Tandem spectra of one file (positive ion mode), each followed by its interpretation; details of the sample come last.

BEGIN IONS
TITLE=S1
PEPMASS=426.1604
57.950 6
69.033 20 C4H5O+
81.033 8 C5H5O+
85.028 52 C4H5O2+
90.036 6
97.028 12 C5H5O2+
99.044 13 C5H7O2+
102.055 43 C4H8NO2+
103.039 38 C4H7O3+
109.028 7 C6H5O2+
109.107 6
112.896 13
127.039 100 C6H7O3+
129.054 11 C6H9O3+
132.830 8
139.039 10 C7H7O3+
139.914 20
145.049 81 C6H9O4+
159.065 22 C7H11O4+
163.060 11 C6H11O5+
169.049 22 C8H9O4+
187.060 54 C8H11O5+
205.069 8
229.070 35 C10H13O6+
247.080 18
271.080 9
294.272 6
398.450 7
426.161 8 C16H28NO12+ (precursor)
END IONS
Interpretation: Ion formula probably C16H28NO12+. This ion alone may not settle the call. Estimated probability 0.81. Eluted at 36 s.

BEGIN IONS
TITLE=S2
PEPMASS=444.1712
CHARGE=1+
69.033 17 C4H5O+
73.028 4
85.028 39 C4H5O2+
87.044 8 C4H7O2+
97.028 11 C5H5O2+
99.044 17 C5H7O2+
101.023 6 C4H5O3+
102.055 20
103.039 31 C4H7O3+
111.044 6 C6H7O2+
111.899 4
112.895 9
115.039 7 C5H7O3+
120.065 7
123.044 5 C7H7O2+
125.977 4
127.039 100 C6H7O3+
129.054 15 C6H9O3+
137.957 5
139.039 6 C7H7O3+
139.914 7
141.054 9 C7H9O3+
145.049 65 C6H9O4+
149.905 5
159.065 27 C7H11O4+
163.060 18 C6H11O5+
168.068 4
169.049 17 C8H9O4+
187.060 70 C8H11O5+
205.070 17 C8H13O6+
229.070 28 C10H13O6+
247.080 25
271.080 9
289.091 8
383.199 5
413.352 5
END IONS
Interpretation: C16H30NO13+; most likely C16H26O13 as [M+NH4]+. No structure assigned. Estimated probability 0.86. Eluted at 38 s.

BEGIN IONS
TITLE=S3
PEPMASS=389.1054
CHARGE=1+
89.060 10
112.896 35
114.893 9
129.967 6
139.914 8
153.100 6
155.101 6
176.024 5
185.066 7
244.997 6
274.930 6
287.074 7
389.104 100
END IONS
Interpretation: Ion formula C14H22NaO11+; adduct and structure open. This ion alone may not settle the call. Eluted at 40 s.

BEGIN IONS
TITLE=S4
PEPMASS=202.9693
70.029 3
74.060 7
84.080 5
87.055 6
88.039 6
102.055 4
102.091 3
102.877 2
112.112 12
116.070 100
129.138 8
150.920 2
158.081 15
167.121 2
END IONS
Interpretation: Not annotated. Eluted at 40 s.

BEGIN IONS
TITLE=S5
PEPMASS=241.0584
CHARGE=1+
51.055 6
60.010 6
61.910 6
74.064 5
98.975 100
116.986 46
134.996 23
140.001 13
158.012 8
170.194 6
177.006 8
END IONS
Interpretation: Ion formula probably C11H10N2NaO3+. This ion alone may not settle the call. Much of the strong signal is not assigned to this ion. Eluted at 41 s.

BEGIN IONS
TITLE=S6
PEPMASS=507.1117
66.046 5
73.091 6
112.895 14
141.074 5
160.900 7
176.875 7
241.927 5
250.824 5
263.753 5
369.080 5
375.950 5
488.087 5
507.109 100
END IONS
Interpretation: Likely inorganic or metal-containing ion. Estimated probability 0.65. Eluted at 44 s.

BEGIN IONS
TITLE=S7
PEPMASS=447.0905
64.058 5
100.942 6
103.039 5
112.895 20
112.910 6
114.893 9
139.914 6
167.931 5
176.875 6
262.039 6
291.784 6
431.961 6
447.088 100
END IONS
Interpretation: Likely inorganic or metal-containing ion. Estimated probability 0.65. Eluted at 44 s.

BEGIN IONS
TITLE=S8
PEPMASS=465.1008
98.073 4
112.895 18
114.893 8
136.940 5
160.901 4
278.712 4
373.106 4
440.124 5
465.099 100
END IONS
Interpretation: Ion formula probably C21H17F4N4O2S+. Eluted at 45 s.

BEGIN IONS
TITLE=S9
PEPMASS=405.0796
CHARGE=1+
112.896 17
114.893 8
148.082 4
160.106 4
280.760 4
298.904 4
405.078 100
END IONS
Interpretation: Likely inorganic or metal-containing ion. Estimated probability 0.65. Eluted at 49 s.

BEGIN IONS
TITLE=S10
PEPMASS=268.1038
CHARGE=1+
77.003 5
79.074 4
79.904 5
112.896 6
135.030 7 C5H3N4O+
136.061 27 C5H6N5+
148.806 10
148.814 10
148.822 5
148.830 5
148.837 5
152.056 100 C5H6N5O+
END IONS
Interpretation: Tentatively 2'-Deoxyguanosine, N=c1nc(O)c2ncn(C3CC(O)C(CO)O3)c2[nH]1 (C10H13N5O4, [M+H]+). Class: Purine nucleosides. Estimated probability 0.56. Eluted at 96 s.
Possible structures for C10H13N5O4 [M+H]+ (probability): 2'-Deoxyguanosine, N=c1nc(O)c2ncn(C3CC(O)C(CO)O3)c2[nH]1, p=56% | other, p=44%

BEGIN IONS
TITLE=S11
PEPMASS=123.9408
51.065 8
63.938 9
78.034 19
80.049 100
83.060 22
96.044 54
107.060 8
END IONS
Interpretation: Not annotated. Eluted at 150 s.

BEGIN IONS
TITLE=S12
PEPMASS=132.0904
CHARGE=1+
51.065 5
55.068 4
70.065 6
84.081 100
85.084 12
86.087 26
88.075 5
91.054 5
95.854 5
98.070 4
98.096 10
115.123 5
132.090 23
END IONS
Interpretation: Small ions: 84.081 C5H10N+, 70.065 C4H8N+. Eluted at 187 s.

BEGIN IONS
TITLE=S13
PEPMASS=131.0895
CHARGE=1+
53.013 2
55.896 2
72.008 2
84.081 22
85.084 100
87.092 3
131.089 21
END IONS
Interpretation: Losses from the precursor: CH2O2 to 85.084. Eluted at 218 s.

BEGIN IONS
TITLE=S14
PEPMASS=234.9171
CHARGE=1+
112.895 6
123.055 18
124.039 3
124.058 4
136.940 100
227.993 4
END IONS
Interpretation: Likely inorganic or metal-containing ion. A better scan would help confirm this. Estimated probability 0.78. Eluted at 311 s.

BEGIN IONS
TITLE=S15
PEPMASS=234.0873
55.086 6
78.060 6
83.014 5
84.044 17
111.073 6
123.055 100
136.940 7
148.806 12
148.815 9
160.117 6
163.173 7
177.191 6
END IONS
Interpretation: Small ions: 123.055 C6H7N2O+, 84.044 C4H6NO+. Ranked ion formulas (unconfirmed): C11H12N3O3+ (35% of fragment height). Eluted at 324 s.

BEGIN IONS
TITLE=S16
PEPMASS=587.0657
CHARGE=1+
81.033 100 C5H5O+
87.005 1
114.087 1
121.026 5 C5H6NaO2+
144.927 1
160.901 3
174.788 1
200.992 2
219.002 2
225.086 2
228.998 2
229.057 2
247.068 8
280.958 45
298.968 7
309.023 2
310.325 1
327.034 4
345.045 5
425.011 92
443.010 2
546.930 1
END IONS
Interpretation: Tentatively dTDP-D-glucose, Cc1cn(C2CC(O)C(COP(=O)(O)OP(=O)(O)OC3OC(CO)C(O)C(O)C3O)O2)c(=O)[nH]c1=O or a related isomer (C16H26N2O16P2, [M+Na]+). Estimated probability 0.51. Eluted at 381 s.
Possible structures for C16H26N2O16P2 [M+Na]+ (probability): dTDP-D-glucose, Cc1cn(C2CC(O)C(COP(=O)(O)OP(=O)(O)OC3OC(CO)C(O)C(O)C3O)O2)c(=O)[nH]c1=O, p=51% | Cc1cn(C2CC(O)C(COP(=O)(OC3OC(CO)C(O)C(O)C3O)OP(=O)(O)O)O2)c(=O)[nH]c1=O, p=7% | Cc1cn(C2CC(O)C(COP(=O)(OC(C=O)C(O)C(O)C(O)CO)OP(=O)(O)O)O2)c(=O)[nH]c1=O, p=4% | other, p=38%

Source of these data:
Mass spectrometer: Thermo Fusion
Sample: run type: standard; method: positive ion mode; material: metabolite standards
Title: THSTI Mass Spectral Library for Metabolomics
